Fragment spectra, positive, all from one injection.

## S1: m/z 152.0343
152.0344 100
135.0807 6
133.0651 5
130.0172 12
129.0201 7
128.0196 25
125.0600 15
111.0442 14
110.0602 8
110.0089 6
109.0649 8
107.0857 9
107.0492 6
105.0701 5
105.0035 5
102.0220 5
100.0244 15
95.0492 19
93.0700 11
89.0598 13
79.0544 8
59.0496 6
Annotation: By mass alone: 89.0598 C4H9O2+. Possible markers: 89.0598 (polyethylene glycol unit). No confident formula. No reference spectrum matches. Observed at 79 s.

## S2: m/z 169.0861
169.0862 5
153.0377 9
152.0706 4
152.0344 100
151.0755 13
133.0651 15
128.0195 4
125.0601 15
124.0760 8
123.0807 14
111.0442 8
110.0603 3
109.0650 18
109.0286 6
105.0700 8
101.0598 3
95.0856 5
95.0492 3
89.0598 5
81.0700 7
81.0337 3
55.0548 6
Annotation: C9H13O3+; most likely C9H12O3 as [M+H]+. No structure assigned. Much of the strong signal is not assigned to this ion. Observed at 81 s.

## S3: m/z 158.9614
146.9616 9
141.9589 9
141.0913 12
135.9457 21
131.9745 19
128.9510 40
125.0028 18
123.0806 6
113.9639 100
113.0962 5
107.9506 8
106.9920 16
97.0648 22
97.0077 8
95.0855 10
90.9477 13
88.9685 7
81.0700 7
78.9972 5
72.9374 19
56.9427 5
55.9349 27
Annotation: Reads as inorganic or metal-containing ion. Estimated probability 0.80. Observed at 78 s.

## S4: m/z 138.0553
138.0553 100 C7H8NO2+ precursor
128.9509 8
122.0603 9
122.0238 15 C6H4NO2+
120.0446 29 C7H6NO+
116.9665 10
113.9638 4
112.0758 13
111.9685 19
111.0442 49 C6H7O2+
97.0649 22
96.0444 5 C5H6NO+
95.0856 6
94.0652 15 C6H8N+
94.0288 8 C5H4NO+
93.0700 10
93.0335 7 C6H5O+
81.0700 5
79.0544 5 C6H7+
70.9421 5
67.0546 4 C5H7+
65.0389 5 C5H5+
Annotation: Best ion formula, uncertain: C7H8NO2+. Estimated probability 0.77. Observed at 79 s.

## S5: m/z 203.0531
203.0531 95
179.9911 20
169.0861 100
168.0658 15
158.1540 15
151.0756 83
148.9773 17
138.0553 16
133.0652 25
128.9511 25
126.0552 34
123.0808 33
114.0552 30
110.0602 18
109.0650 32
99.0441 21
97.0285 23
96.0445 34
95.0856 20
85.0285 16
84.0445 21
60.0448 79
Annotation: Best ion formula, uncertain: C6H12NaO6+. Another ion of the same compound would help confirm this. Much of the strong signal is not assigned to this ion. Observed at 81 s.

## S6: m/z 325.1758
325.1757 100 C16H25N2O5+ precursor
273.0975 4
263.1030 5 C13H15N2O4+
226.1266 10
225.1234 66 C11H17N2O3+
182.0820 4 C9H12NO3+
167.0895 4
166.0862 9 C9H12NO2+
131.0814 6 C5H11N2O2+
125.0712 38 C6H9N2O+
120.0810 11 C8H10N+
116.0706 5 C5H10NO2+
113.0709 5 C5H9N2O+
101.0599 15 C5H9O2+
96.0443 6 C5H6NO+
89.0598 5 C4H9O2+
87.0441 3 C4H7O2+
85.0285 4 C4H5O2+
84.0808 7 C5H10N+
72.0811 4 C4H10N+
70.0654 13 C4H8N+
55.0547 9 C4H7+
Annotation: C16H25N2O5+; most likely C16H24N2O5 as [M+H]+. No structure assigned. A better scan would help confirm this. Estimated probability 0.72. Observed at 81 s.

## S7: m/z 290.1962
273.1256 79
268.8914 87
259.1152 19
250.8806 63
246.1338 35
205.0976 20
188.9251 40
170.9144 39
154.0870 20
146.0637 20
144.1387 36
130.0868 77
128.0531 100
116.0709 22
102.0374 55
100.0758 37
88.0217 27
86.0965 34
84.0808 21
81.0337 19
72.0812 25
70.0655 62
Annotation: Best ion formula, uncertain: C14H28NO5+. A better scan would help confirm this. Much of the strong signal is not assigned to this ion. Observed at 80 s.

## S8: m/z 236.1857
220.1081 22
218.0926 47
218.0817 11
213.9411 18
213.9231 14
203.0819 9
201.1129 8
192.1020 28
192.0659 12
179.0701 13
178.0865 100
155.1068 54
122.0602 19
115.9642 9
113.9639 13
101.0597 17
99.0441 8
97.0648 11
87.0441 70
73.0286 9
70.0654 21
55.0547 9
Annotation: Best ion formula, uncertain: C11H26NO4+. Observed at 81 s.

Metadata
Species: Homo sapiens
Mass spectrometer: Q Exactive
Study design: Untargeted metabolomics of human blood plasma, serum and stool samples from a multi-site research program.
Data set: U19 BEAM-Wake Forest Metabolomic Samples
Keywords: Serum, Plasma, Fecal
Accession: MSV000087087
